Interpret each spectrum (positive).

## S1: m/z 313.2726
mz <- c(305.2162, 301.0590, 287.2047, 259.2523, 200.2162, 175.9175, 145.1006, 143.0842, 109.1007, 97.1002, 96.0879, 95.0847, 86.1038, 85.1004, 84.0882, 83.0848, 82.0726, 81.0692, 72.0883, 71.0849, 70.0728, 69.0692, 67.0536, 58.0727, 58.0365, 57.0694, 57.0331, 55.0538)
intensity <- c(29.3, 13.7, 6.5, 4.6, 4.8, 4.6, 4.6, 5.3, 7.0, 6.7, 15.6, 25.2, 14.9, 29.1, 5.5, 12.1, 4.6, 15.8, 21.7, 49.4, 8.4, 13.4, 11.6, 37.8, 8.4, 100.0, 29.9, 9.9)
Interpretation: Probably MG 16:0, C19H38O4, as [M+H-H2O]+. (p = 0.89). Eluted at 13.6 min.
Peak formulas, by exact mass: 145.1006 C11H13+; 109.1007 C8H13+; 97.1002 C7H13+; 95.0847 C7H11+; 85.1004 C6H13+; 83.0848 C6H11+; 81.0692 C6H9+; 71.0849 C5H11+; 69.0692 C5H9+; 67.0536 C5H7+; 57.0694 C4H9+; 57.0331 C3H5O+; 55.0538 C4H7+

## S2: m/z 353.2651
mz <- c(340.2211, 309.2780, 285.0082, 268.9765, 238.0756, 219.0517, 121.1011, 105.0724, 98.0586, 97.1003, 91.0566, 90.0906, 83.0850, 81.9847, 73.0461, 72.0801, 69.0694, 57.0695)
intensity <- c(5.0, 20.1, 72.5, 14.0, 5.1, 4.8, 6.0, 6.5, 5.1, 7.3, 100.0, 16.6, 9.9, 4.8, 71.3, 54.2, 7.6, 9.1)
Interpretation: Reads as siloxane background ion. This scan alone may not settle the call. (p = 0.93). Eluted at 13.6 min.

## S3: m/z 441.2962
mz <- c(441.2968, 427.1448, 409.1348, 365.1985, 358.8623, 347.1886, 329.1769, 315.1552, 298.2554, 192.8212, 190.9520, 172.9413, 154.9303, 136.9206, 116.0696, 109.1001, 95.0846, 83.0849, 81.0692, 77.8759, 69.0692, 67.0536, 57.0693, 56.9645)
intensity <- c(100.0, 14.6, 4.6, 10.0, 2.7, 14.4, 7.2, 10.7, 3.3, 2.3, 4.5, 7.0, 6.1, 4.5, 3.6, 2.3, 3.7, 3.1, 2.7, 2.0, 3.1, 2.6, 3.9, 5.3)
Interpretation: Tentative composition C26H42NaO4+. This scan alone may not settle the call. Eluted at 13.6 min.

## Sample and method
Sample origin: Homo sapiens
Instrument: Orbitrap Fusion Lumos
Extract: cold ethanol protein precipitation
Group: suite 2 material C
Method: C18 HSS T3, positive mode
Material: plasma (NIST RM 8231 suite)
Study: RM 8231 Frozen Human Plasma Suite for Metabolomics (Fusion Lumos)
